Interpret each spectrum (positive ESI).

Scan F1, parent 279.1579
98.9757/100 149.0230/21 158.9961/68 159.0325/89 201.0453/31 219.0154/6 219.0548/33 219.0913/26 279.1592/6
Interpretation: Likely calcium adduct ion: CaC10H27N2O4+. Retention time: 3.4 min.

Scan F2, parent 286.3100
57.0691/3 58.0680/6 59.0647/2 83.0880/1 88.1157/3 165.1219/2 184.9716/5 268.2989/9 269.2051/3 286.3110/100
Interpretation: Ion C18H40NO+, likely [M+H]+ of C18H39NO; structure open. Retention time: 3.5 min.

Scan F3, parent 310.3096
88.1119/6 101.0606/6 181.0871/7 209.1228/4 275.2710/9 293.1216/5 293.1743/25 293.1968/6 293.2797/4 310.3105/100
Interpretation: Ion formula probably C20H40NO+. This scan alone may not settle the call. Retention time: 3.6 min.

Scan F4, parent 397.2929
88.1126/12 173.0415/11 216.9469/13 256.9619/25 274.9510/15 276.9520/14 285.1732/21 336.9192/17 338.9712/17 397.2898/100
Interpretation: Small ions: 88.1126 C5H14N+. No formula scored well. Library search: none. Retention time: 3.7 min.

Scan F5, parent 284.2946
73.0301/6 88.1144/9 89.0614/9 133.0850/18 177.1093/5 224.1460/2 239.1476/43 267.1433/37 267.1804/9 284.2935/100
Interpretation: Ion formula probably C18H38NO+. Retention time: 3.7 min.

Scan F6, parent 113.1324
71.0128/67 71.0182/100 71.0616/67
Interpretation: Ion formula probably C8H17+. Retention time: 3.7 min.

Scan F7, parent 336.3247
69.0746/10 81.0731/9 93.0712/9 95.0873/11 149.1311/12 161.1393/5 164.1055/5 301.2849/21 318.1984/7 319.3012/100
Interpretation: Tentative formulas, best first: C22H42NO+ 0.68. If right, neutral C22H41NO, [M+H]+. Under C22H42NO+: fragments: 319.3012 C22H39O+, 93.0712 C7H9+. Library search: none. Retention time: 3.8 min.

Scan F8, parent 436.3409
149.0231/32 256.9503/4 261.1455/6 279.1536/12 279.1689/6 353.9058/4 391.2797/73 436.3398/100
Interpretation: Ion formula C26H46NO4+; adduct and structure open. This scan alone may not settle the call. Retention time: 3.9 min.

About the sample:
Run type: standard
Method: QTOF positive mode
Material: lipid standards
Title: Metabolomics Workbench ST000777 - GNPS - Metabolic Adaptations to Chronic and Acute Exercise in Overweight Adults (ATX-Study) preliminary data
Keywords: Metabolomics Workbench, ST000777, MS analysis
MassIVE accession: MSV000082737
